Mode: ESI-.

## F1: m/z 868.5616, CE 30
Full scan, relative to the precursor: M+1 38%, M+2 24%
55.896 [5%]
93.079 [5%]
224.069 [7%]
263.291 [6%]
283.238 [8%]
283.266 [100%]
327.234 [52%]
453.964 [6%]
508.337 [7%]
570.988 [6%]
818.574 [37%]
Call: Best ion formula, uncertain: C48H84ClNO8P-. RT = 17.9 min

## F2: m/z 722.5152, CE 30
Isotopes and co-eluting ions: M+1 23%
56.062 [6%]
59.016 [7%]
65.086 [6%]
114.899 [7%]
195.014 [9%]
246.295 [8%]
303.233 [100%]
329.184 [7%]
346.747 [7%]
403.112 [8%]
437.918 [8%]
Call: Ion C41H73NO7P-, likely [M-H]- of C41H74NO7P; structure open. Likely class: Glycerophospholipids. This scan alone may not settle the call. Confidence 0.83. RT = 17.9 min.
Peak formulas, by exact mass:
  303.233 = C20H31O2-

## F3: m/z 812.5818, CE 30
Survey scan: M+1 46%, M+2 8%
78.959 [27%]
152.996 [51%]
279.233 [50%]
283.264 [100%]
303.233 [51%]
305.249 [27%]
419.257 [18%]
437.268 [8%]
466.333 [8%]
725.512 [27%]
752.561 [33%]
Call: Ion C45H83NO9P-, likely [M+HCOO]- of C44H82NO7P; structure open. Confidence 0.74. RT = 18.0 min.
Peak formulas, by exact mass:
  78.959 = O3P-
  152.996 = C3H6O5P-
  279.233 = C18H31O2-
  283.264 = C18H35O2-
  303.233 = C20H31O2-
  305.249 = C20H33O2-
  419.257 = C21H40O6P-
  437.268 = C21H42O7P-
  725.512 = C41H74O8P- loss of C4H9NO
  752.561 = C43H79NO7P- loss of C2H4O2

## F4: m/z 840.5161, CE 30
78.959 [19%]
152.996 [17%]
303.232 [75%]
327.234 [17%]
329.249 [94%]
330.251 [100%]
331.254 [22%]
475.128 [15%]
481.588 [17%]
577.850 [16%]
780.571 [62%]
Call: Ion formula C46H76NNaO9P-; adduct and structure open. Another ion of the same compound would help confirm this. RT = 18.0 min

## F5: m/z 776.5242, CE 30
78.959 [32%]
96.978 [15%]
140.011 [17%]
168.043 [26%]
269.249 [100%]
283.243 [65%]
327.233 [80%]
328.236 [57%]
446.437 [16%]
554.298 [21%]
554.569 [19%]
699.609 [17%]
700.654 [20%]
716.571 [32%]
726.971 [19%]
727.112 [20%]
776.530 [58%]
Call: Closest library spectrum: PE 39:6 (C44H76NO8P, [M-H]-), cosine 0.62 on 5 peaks; too weak to name it. The spectrum may be mixed. RT = 18.0 min

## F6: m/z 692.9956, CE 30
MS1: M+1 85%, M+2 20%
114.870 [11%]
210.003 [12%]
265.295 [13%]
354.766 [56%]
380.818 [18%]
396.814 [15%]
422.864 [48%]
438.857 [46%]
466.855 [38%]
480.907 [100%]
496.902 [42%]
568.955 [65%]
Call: Likely inorganic or metal-containing ion. Confidence 0.80. RT = 18.0 min

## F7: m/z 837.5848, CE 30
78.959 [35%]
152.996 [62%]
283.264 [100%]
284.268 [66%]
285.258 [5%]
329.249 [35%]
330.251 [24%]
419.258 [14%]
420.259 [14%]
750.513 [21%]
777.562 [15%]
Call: Tentatively the lipid PE O-40:6 (C45H80NO7P, [M+CH3COO]-). What was isolated is the M+1 isotope of that ion. Confidence 0.66. The spectrum may be mixed. RT = 18.0 min

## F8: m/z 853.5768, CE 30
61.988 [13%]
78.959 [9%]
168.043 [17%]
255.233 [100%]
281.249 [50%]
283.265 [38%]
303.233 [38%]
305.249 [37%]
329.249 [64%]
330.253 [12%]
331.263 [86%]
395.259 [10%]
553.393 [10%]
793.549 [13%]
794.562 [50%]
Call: Ion formula C47H83NO10P-; adduct and structure open. Likely class: Glycerophospholipids. What was isolated is the M+1 isotope of that ion. Confidence 0.94. RT = 18.1 min

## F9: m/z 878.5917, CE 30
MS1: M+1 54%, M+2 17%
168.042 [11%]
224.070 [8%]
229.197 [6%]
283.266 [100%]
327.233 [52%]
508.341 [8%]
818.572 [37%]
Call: Ion formula C49H85NO10P-; adduct and structure open. RT = 18.1 min

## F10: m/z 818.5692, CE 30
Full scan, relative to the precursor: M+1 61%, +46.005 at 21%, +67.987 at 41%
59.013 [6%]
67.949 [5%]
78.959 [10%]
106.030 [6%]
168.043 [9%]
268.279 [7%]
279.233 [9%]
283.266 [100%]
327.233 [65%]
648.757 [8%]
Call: Ion formula C47H81NO8P-; adduct and structure open. RT = 18.1 min

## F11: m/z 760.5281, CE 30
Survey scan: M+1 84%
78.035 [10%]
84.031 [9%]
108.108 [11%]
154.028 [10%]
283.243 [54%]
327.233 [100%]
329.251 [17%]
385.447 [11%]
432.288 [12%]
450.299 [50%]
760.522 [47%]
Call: Best ion formula, uncertain: C44H75NO7P-. RT = 18.1 min.
Peak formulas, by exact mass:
  78.035 = C5H4N-
  154.028 = C3H9NO4P-
  283.243 = C21H31-
  327.233 = C22H31O2-
  432.288 = C22H43NO5P-
  450.299 = C22H45NO6P-
  760.522 = C44H75NO7P- precursor

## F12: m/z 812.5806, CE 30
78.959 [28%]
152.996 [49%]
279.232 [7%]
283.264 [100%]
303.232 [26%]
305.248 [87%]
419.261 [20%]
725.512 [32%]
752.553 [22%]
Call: Best ion formula, uncertain: C45H83NO9P-. Confidence 0.69. The spectrum may be mixed. RT = 18.2 min.
Peak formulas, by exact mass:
  78.959 = O3P-
  152.996 = C3H6O5P-
  283.264 = C18H35O2-
  303.232 = C20H31O2-
  305.248 = C20H33O2-
  419.261 = C31H33N-•
  725.512 = C41H74O8P- loss of C4H9NO

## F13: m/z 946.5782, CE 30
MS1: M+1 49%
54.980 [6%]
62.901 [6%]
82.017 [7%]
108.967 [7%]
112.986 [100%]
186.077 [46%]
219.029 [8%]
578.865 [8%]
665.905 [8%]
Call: Best ion formula, uncertain: C50H86NNaO12P-. Another ion of the same compound would help confirm this. Confidence 0.63. RT = 18.2 min.
Peak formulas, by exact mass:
  54.980 = NaO2-
  112.986 = C2H2NaO4-
  186.077 = C8H12NO4-
  219.029 = C11H7O5-

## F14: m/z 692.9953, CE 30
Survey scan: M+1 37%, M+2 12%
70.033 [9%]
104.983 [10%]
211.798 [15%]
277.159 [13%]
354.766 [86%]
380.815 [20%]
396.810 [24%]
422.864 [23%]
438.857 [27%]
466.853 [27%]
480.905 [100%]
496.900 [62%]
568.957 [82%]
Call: Likely inorganic or metal-containing ion. Confidence 0.80. RT = 18.2 min

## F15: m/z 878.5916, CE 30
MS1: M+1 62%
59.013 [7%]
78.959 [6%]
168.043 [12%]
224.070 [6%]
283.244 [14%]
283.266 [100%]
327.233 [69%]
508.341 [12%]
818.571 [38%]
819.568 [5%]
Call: Ion formula C49H85NO10P-; adduct and structure open. Likely class: Glycerophospholipids. Confidence 1.00. RT = 18.3 min.
Peak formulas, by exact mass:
  59.013 = C2H3O2-
  78.959 = O3P-
  168.043 = C4H11NO4P-
  224.070 = C7H15NO5P-
  327.233 = C22H31O2-
  508.341 = C25H51NO7P-
  818.571 = C47H81NO8P- loss of C2H4O2

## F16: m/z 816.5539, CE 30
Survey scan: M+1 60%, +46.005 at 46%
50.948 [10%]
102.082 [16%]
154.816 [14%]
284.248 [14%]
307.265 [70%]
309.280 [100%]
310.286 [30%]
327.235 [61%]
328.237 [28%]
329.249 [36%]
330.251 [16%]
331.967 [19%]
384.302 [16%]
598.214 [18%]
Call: Ion C47H79NO8P-, likely [M-H]- of C47H80NO8P; structure open. RT = 18.4 min

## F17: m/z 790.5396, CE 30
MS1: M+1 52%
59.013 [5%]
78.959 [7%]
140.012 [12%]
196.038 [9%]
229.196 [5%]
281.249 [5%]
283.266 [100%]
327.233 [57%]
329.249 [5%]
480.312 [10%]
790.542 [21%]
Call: Ion formula C45H77NO8P-; adduct and structure open. RT = 18.4 min

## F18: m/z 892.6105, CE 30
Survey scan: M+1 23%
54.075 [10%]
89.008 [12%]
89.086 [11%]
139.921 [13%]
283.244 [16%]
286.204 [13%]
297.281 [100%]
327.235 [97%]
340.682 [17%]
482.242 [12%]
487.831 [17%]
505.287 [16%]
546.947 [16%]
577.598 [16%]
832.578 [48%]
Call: Best ion formula, uncertain: C50H87NO10P-. This scan alone may not settle the call. RT = 18.5 min

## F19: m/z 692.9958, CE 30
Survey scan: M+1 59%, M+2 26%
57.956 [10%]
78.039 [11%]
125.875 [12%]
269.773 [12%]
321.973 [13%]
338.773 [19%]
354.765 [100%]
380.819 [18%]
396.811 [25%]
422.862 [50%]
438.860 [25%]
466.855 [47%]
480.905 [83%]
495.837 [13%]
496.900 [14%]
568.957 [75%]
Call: Likely inorganic or metal-containing ion. Confidence 0.80. RT = 18.5 min

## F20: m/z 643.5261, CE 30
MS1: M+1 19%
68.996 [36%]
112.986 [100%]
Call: Likely inorganic or metal-containing ion. Confidence 0.65. RT = 18.5 min

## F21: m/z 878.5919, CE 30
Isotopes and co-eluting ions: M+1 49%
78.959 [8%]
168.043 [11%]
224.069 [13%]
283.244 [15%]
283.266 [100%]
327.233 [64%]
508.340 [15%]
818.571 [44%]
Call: Ion formula C49H85NO10P-; adduct and structure open. Likely class: Glycerophospholipids. Confidence 1.00. RT = 18.5 min.
Peak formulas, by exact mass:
  78.959 = O3P-
  168.043 = C4H11NO4P-
  224.069 = C7H15NO5P-
  283.244 = C21H31-
  327.233 = C22H31O2-
  508.340 = C25H51NO7P-
  818.571 = C47H81NO8P- loss of C2H4O2

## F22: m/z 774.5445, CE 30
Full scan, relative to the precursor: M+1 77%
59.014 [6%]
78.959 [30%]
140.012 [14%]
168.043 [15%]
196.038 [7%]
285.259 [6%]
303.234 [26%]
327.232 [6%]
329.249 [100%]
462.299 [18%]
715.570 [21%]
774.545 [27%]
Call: Tentatively the lipid PE O-40:7 (C45H78NO7P, [M-H]-). Confidence 0.51. RT = 18.5 min.
Peak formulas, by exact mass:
  59.014 = C2H3O2-
  78.959 = O3P-
  140.012 = C2H7NO4P-
  168.043 = C4H11NO4P-
  196.038 = C5H11NO5P-
  285.259 = C21H33-
  327.232 = C22H31O2-
  329.249 = C22H33O2-
  462.299 = C23H45NO6P-
  774.545 = C45H77NO7P- precursor

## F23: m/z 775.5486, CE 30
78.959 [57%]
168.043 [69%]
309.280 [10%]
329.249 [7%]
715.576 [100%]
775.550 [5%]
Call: Ion formula C42H80O10P-; adduct and structure open. This scan alone may not settle the call. Confidence 0.94. The spectrum may be mixed. RT = 18.5 min.
Peak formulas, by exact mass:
  78.959 = O3P-
  168.043 = C8H8O4-•
  309.280 = C20H37O2-
  329.249 = C22H33O2-
  775.550 = C42H80O10P- precursor

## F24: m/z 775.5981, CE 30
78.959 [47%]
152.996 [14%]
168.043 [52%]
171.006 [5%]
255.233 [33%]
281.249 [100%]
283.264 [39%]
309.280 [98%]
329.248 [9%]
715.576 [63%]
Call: Probably SM 36:1;O2, C41H83N2O6P, as [M+HCOO]-. Confidence 0.80. The spectrum may be mixed. RT = 18.6 min.
Peak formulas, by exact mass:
  78.959 = O3P-
  152.996 = C3H6O5P-
  168.043 = C4H11NO4P-
  171.006 = C3H8O6P-
  255.233 = C16H31O2-
  281.249 = C18H33O2-
  283.264 = C18H35O2-
  309.280 = C20H37O2-
  329.248 = C22H33O2-
  715.576 = C40H80N2O6P- loss of C2H4O2

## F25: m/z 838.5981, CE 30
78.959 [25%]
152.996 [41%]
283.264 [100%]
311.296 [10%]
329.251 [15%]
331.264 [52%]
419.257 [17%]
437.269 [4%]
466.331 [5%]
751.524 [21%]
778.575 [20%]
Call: Ion C47H85NO9P-, likely [M+HCOO]- of C46H84NO7P; structure open. Likely class: Glycerophospholipids. This scan alone may not settle the call. Confidence 0.76. The spectrum may be mixed. RT = 18.6 min.
Peak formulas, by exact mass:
  78.959 = O3P-
  152.996 = C3H6O5P-
  283.264 = C18H35O2-
  311.296 = C20H39O2-
  331.264 = C22H35O2-
  419.257 = C21H40O6P-
  437.269 = C28H37O4-
  466.331 = C23H49NO6P-
  778.575 = C45H81NO7P- loss of C2H4O2

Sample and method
Mass spectrometer: Thermo Q Exactive Orbitrap
Sample metadata: method: negative mode; run type: pooled QC; chromatography: Reversed phase; Imtakt Cadenza CD-C18 (150 x 2.1mm, 3um); genotype: WT; material: Heart
Data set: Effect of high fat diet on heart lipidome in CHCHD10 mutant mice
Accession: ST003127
